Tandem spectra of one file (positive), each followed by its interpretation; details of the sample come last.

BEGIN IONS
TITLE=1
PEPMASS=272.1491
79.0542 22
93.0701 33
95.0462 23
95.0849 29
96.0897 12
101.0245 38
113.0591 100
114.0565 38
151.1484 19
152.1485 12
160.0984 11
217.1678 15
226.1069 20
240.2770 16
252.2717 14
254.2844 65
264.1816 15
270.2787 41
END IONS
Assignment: Ion formula probably C13H22NO5+. RT 6.0 min.

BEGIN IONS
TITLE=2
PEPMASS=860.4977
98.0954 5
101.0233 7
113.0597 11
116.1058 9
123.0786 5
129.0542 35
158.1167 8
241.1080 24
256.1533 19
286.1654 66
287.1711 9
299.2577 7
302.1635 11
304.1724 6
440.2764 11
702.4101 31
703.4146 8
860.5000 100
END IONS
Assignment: Fragments with one fitting formula: 129.0542 C6H9O3+, 113.0597 C6H9O2+, 101.0233 C4H5O3+. No confident formula. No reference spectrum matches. RT 5.7 min.

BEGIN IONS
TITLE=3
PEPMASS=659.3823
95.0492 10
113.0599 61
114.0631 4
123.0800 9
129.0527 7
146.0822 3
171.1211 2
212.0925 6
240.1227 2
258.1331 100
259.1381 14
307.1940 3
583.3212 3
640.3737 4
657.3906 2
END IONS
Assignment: Fragments with one fitting formula: 123.0800 C8H11O+, 113.0599 C6H9O2+, 95.0492 C6H7O+. No confident formula. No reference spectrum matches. RT 5.6 min.

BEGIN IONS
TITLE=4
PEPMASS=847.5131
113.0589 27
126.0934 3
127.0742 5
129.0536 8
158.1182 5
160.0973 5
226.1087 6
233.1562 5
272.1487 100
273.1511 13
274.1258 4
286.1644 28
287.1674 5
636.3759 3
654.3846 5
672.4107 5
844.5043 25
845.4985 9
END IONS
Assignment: Ion formula probably C42H75N2O15+. Another ion of the same compound would help confirm this. RT 5.6 min.
Fragment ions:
113.0589 = C6H9O2+
127.0742 = C7H11O2+
129.0536 = C6H9O3+
158.1182 = C8H16NO2+
160.0973 = C7H14NO3+
272.1487 = C13H22NO5+
286.1644 = C14H24NO5+
654.3846 = C34H56NO11+

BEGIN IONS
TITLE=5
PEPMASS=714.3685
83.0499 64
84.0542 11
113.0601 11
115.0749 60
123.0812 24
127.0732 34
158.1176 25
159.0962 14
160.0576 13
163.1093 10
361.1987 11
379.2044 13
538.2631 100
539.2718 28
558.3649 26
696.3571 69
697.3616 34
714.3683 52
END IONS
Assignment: Mass differences fit H2O to 696.3571. Fragments with one fitting formula: 158.1176 C8H16NO2+, 115.0749 C6H11O2+, 113.0601 C6H9O2+. No confident formula. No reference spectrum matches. RT 5.6 min.

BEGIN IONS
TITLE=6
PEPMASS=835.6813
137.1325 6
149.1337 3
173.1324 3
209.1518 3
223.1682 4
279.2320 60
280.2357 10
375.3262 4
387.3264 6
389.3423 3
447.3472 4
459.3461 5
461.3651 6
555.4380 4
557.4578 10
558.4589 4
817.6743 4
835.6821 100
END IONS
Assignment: Ion formula probably C54H91O6+. RT 6.0 min.
Fragment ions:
137.1325 = C10H17+
173.1324 = C13H17+
223.1682 = C14H23O2+
279.2320 = C18H31O2+
375.3262 = C25H43O2+
387.3264 = C26H43O2+
447.3472 = C28H47O4+
459.3461 = C29H47O4+
555.4380 = C36H59O4+
835.6821 = C54H91O6+ precursor

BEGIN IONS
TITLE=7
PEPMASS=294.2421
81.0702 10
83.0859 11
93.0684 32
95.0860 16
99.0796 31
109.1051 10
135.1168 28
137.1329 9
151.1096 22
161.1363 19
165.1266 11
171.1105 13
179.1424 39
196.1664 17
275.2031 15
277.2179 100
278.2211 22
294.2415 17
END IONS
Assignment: Ion formula probably C18H32NO2+. RT 5.7 min.

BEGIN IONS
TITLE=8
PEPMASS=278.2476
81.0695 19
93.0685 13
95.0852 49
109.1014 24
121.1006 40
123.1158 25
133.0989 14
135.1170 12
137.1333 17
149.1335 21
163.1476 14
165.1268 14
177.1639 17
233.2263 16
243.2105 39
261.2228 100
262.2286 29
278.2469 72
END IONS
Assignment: Ion formula C18H32NO+; adduct and structure open. RT 5.6 min.
Fragment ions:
81.0695 = C6H9+
95.0852 = C7H11+
109.1014 = C8H13+
121.1006 = C9H13+
123.1158 = C9H15+
135.1170 = C10H15+
163.1476 = C12H19+
165.1268 = C11H17O+
177.1639 = C13H21+
233.2263 = C17H29+ (CH3NO lost)
243.2105 = C18H27+ (H2O + NH3 lost)
278.2469 = C18H32NO+ precursor

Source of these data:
Organism: Homo sapiens
MS platform: maXis impact HD
Method: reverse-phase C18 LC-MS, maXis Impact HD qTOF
Extract: 90% ethanol-water
Material: stool (fecal swab)
Title: American Gut Phase 1 - Metabolomics
